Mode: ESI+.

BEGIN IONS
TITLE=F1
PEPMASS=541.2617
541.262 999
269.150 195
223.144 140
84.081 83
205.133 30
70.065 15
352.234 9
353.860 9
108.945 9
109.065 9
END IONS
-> By mass alone: 84.081 C5H10N+, 70.065 C4H8N+. Commonly read as 84.081 (lysine or pipecolate immonium), though other structures fit. Candidate ion formulas, none certain: C22H41N2O13+, score 0.44. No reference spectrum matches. Retention time: 209 s.

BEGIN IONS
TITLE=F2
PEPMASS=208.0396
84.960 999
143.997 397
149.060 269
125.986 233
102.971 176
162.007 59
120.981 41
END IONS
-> Reads as calcium adduct ion (CaC7H10N3O2+). Retention time: 46 s.

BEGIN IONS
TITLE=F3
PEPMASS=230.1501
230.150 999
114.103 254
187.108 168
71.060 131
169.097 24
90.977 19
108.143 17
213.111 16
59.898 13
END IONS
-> Candidate ion formulas, none certain: C10H20N3O3+, score 0.63. The first would be C10H19N3O3 as [M+H]+. Under C10H20N3O3+: peaks explained: 187.108 C8H15N2O3+, 169.097 C8H13N2O2+, 114.103 C5H12N3+, 71.060 C3H7N2+. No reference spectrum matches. Retention time: 46 s.

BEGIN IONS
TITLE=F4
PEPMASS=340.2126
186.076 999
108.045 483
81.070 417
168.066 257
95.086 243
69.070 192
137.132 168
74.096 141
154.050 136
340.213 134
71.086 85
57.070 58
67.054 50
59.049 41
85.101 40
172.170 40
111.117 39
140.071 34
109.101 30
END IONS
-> C18H30NO5+; most likely C18H29NO5 as [M+H]+. No structure assigned. Retention time: 421 s.
Annotated peaks: 57.070 C4H9+; 59.049 C3H7O+; 67.054 C5H7+; 69.070 C5H9+; 71.086 C5H11+; 74.096 C4H12N+; 81.070 C6H9+; 85.101 C6H13+; 95.086 C7H11+; 108.045 C6H6NO+; 137.132 C10H17+; 154.050 C7H8NO3+; 168.066 C8H10NO3+; 186.076 C8H12NO4+; 340.213 C18H30NO5+ (precursor)

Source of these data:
Study organism: Cyanobacteria
MS platform: Q Exactive
Preparation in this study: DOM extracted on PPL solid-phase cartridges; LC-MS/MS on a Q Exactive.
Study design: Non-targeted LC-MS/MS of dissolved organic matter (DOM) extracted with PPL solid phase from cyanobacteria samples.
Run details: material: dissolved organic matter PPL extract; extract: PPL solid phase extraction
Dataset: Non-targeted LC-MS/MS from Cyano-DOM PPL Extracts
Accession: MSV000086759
